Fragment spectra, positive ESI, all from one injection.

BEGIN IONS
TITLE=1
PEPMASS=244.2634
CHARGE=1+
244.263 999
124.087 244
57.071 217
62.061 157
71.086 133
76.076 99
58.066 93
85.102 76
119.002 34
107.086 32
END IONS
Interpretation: C15H34NO+; most likely C15H33NO as [M+H]+. No structure assigned. Confidence 0.89. tR 7.1 min.
Peaks: 57.071 C4H9+ | 58.066 C3H8N+ | 62.061 C2H8NO+ | 71.086 C5H11+ | 76.076 C3H10NO+ | 85.102 C6H13+ | 244.263 precursor
Structure candidates for C15H33NO [M+H]+, most likely first: 2-(tridecan-2-ylamino)ethanol, CCCCCCCCCCCC(C)NCCO: 0.31 | not listed: 0.69

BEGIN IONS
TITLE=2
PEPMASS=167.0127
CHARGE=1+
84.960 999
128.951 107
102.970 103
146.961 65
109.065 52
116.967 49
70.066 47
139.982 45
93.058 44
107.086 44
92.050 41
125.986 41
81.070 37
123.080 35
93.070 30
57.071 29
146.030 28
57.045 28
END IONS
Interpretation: Likely inorganic or metal-containing ion. A better scan would help confirm this. Confidence 0.78. tR 7.3 min.

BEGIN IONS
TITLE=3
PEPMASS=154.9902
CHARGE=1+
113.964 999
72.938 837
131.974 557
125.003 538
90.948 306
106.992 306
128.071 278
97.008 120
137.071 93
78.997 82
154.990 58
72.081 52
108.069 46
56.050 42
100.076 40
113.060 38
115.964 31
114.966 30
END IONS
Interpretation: Likely iron adduct ion: FeC4H7N2O+. Confidence 0.90. tR 7.2 min.

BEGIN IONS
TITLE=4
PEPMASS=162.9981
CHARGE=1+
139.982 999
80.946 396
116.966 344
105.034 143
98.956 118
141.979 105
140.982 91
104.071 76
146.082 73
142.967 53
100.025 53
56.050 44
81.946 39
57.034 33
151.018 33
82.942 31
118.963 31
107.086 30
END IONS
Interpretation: Likely inorganic or metal-containing ion. Confidence 0.80. tR 7.2 min.

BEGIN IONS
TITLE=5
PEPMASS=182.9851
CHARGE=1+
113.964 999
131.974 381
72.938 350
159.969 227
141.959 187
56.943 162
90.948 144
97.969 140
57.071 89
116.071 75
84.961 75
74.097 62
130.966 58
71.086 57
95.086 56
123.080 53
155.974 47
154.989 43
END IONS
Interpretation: Likely inorganic or metal-containing ion. Confidence 0.80. tR 7.1 min.

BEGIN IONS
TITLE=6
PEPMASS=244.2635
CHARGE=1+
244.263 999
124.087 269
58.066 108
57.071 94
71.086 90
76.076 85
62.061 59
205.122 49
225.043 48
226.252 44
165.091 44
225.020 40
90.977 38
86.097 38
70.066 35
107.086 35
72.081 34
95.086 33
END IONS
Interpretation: C15H34NO+; most likely C15H33NO as [M+H]+. No structure assigned. Confidence 0.84. tR 7.2 min.
Peaks: 57.071 C4H9+ | 58.066 C3H8N+ | 62.061 C2H8NO+ | 70.066 C4H8N+ | 71.086 C5H11+ | 72.081 C4H10N+ | 76.076 C3H10NO+ | 86.097 C5H12N+ | 95.086 C7H11+ | 244.263 precursor
Structure candidates for C15H33NO [M+H]+, most likely first: 2-[dodecyl(methyl)amino]ethanol, CCCCCCCCCCCCN(C)CCO: 0.06 | laurixamine, CCCCCCCCCCCCOCCCN: 0.05 | N-methyl-N-tetradecylhydroxylamine, CCCCCCCCCCCCCCN(C)O: 0.04 | not listed: 0.85

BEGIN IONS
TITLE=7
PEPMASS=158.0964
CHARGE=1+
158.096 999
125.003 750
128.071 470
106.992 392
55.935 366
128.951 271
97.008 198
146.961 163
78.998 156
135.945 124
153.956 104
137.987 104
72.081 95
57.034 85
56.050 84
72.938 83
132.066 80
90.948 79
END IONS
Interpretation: Not annotated. tR 7.2 min.

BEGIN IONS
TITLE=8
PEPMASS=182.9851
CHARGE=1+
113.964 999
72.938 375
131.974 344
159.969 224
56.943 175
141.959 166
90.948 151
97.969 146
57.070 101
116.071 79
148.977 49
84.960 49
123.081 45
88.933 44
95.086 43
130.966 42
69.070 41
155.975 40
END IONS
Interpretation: Likely inorganic or metal-containing ion. Confidence 0.80. tR 7.2 min.

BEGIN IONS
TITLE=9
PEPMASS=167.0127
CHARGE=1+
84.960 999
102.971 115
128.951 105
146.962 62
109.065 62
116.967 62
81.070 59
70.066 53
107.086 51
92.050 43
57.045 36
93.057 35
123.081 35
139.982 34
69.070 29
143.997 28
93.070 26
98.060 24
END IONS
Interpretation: Likely inorganic or metal-containing ion. A better scan would help confirm this. Confidence 0.78. tR 7.2 min.

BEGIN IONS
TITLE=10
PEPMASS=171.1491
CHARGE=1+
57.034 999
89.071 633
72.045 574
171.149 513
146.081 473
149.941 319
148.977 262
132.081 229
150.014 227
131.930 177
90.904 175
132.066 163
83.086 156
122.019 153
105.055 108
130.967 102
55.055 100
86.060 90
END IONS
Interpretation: C9H19N2O+; most likely C9H18N2O as [M+H]+. No structure assigned. Confidence 0.81. tR 7.2 min.
Peaks: 55.055 C4H7+ | 57.034 C3H5O+ | 72.045 C3H6NO+ (C6H13N lost) | 83.086 C6H11+ (C3H8N2O lost) | 86.060 C4H8NO+ (C5H11N lost) | 89.071 C3H9N2O+ (C6H10 lost) | 171.149 precursor

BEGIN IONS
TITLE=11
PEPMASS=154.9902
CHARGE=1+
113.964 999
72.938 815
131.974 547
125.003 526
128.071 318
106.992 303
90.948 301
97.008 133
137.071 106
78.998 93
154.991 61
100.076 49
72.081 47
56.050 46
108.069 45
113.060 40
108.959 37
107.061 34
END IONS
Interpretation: Likely iron adduct ion: FeC4H7N2O+. Confidence 0.90. tR 7.1 min.

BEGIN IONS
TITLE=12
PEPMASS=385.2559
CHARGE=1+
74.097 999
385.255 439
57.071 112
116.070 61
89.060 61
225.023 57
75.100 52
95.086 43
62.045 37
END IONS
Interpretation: Small ions: 116.070 C5H10NO2+, 89.060 C4H9O2+, 74.097 C4H12N+. tR 7.1 min.

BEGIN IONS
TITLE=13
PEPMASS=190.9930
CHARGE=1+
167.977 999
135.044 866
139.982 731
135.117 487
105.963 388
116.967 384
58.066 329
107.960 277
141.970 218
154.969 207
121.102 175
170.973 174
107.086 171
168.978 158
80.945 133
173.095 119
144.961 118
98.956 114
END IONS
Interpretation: Likely inorganic or metal-containing ion. Confidence 0.80. tR 7.2 min.

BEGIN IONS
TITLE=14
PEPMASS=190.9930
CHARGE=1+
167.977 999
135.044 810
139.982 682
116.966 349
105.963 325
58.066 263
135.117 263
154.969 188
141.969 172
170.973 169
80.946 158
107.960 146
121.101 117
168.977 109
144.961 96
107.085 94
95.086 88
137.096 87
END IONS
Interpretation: Likely inorganic or metal-containing ion. Confidence 0.80. tR 7.1 min.

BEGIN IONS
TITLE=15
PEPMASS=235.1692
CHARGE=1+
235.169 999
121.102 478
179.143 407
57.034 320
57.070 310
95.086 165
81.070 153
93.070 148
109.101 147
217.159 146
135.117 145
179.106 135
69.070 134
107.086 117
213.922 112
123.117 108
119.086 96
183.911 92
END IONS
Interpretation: C15H23O2+; most likely C15H22O2 as [M+H]+. No structure assigned. Confidence 0.83. tR 7.1 min.
Peaks: 57.034 C3H5O+ | 57.070 C4H9+ | 69.070 C5H9+ | 81.070 C6H9+ | 93.070 C7H9+ | 95.086 C7H11+ | 107.086 C8H11+ | 109.101 C8H13+ | 119.086 C9H11+ | 121.102 C9H13+ | 123.117 C9H15+ | 135.117 C10H15+ | 179.106 C11H15O2+ (C4H8 lost) | 179.143 C12H19O+ (C3H4O lost) | 217.159 C15H21O+ (H2O lost) | 235.169 precursor

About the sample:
Source given for the study: environmental samples
Mass spectrometer: Q Exactive HF
Preparation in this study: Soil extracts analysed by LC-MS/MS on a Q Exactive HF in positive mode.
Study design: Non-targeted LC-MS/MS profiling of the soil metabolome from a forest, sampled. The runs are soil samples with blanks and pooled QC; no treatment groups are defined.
Method: positive mode LC-MS/MS, Q Exactive HF
Material: forest soil
Setting: forest
Title: Tuebingen Forest Soil Meta-Metabolome
Tags: Soil, Meta-Metabolome
Accession: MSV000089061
